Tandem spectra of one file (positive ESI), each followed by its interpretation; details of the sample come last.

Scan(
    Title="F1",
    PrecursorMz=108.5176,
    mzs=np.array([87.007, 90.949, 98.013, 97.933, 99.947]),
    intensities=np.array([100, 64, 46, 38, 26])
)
Likely inorganic or metal-containing ion. This scan alone may not settle the call. Confidence 0.78. Retention time: 600 s.

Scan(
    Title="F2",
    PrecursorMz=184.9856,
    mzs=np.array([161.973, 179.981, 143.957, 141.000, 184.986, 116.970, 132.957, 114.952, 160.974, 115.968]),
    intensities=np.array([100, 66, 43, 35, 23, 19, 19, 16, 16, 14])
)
Likely inorganic or metal-containing ion. This scan alone may not settle the call. Confidence 0.78. Retention time: 599 s.

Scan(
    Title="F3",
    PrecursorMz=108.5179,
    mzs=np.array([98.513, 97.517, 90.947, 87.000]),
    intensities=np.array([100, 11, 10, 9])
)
Likely inorganic or metal-containing ion. This scan alone may not settle the call. Confidence 0.78. Retention time: 598 s.

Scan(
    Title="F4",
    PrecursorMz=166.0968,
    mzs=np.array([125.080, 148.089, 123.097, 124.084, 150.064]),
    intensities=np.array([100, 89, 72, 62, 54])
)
The ion is C8H12N3O+. This scan alone may not settle the call. Retention time: 596 s.

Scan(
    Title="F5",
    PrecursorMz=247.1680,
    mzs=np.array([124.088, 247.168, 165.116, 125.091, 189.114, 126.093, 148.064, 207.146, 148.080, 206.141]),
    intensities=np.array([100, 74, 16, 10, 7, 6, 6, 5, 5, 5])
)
The ion is C12H19N6+. This scan alone may not settle the call. Confidence 0.96. Retention time: 596 s.
Annotated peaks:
  124.088 C6H10N3+
  189.114 C10H13N4+ loss of C2H6N2
  206.141 C10H16N5+ loss of C2H3N
  247.168 C12H19N6+ (precursor)

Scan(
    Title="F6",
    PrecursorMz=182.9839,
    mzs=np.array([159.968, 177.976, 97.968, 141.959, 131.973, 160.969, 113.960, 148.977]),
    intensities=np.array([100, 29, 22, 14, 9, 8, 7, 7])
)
Likely inorganic or metal-containing ion. Confidence 0.80. Retention time: 600 s.

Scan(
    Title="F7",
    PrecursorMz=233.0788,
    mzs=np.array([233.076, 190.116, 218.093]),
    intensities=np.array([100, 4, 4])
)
The ion is C11H14NaO4+. This ion alone may not settle the call. Retention time: 596 s.

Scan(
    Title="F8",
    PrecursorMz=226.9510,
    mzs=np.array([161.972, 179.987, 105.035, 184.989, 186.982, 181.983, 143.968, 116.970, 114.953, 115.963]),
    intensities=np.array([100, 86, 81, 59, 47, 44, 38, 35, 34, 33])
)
Likely inorganic or metal-containing ion. This scan alone may not settle the call. Confidence 0.77. Retention time: 597 s.

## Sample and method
Organism: Homo sapiens
MS platform: maXis
Clinical group: deceased
Method: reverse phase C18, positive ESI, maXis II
Treatment: decomposition of donor body outdoors
Material: skin swab
Extract: 80% methanol
Study: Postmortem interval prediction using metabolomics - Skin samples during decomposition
